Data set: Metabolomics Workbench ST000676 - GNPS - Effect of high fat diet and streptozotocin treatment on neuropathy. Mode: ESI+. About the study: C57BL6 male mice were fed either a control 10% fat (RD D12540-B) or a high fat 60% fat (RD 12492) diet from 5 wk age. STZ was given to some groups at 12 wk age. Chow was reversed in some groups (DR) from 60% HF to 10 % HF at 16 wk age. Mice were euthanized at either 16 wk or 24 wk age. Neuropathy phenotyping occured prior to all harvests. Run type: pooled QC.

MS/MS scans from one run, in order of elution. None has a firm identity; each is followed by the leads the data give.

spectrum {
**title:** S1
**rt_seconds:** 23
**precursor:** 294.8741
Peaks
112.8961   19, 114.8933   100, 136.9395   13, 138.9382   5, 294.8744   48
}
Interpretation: Reads as inorganic or metal-containing ion. (p = 0.80)

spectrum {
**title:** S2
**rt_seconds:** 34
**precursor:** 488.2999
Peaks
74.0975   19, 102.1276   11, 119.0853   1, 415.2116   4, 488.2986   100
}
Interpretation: Low-mass fragments fit 119.0853 C9H11+, 102.1276 C6H16N+.

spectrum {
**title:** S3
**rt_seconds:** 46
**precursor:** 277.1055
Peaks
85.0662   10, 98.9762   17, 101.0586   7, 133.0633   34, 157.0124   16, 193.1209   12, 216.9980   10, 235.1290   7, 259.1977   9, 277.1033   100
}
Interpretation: Unknown.

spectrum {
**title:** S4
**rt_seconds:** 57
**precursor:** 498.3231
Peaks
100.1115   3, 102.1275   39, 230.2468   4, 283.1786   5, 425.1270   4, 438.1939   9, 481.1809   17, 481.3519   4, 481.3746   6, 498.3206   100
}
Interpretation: Low-mass fragments fit 102.1275 C6H16N+, 100.1115 C6H14N+.

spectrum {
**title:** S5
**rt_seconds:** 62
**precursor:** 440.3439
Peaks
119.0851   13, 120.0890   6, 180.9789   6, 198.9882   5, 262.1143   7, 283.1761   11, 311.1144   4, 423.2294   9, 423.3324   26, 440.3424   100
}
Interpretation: Low-mass fragments fit 119.0851 C9H11+.

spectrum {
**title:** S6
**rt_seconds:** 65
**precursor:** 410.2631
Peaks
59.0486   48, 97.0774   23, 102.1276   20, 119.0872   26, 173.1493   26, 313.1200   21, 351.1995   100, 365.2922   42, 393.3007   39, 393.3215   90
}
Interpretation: Low-mass fragments fit 102.1276 C6H16N+, 59.0486 C3H7O+.

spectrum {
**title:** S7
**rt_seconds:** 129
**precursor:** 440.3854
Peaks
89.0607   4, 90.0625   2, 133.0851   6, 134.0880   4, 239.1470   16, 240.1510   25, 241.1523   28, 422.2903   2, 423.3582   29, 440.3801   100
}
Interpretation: Tentative composition C23H52NO6+. The selected precursor is its M+2 isotope peak.

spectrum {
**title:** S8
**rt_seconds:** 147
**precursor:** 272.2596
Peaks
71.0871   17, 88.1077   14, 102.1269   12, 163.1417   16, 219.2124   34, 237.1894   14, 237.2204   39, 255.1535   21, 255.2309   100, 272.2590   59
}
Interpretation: Tentative composition C16H34NO2+. (p = 0.89).
Peaks: 102.1269 C6H16N+ | 237.2204 C16H29O+ | 255.2309 C16H31O2+ | 272.2590 precursor
Possible structures (probability): Myristoyl Ethanolamide, CCCCCCCCCCCCCC(=O)NCCO as [M+H]+ (0.08) | 5-Dodecyldihydro-2(3H)-furanone, CCCCCCCCCCCCC1CCC(=O)O1 as [M+NH4]+ (0.04) | 5-hexadecanolide, CCCCCCCCCCCC1CCCC(=O)O1 as [M+NH4]+ (0.03) | other (0.85)
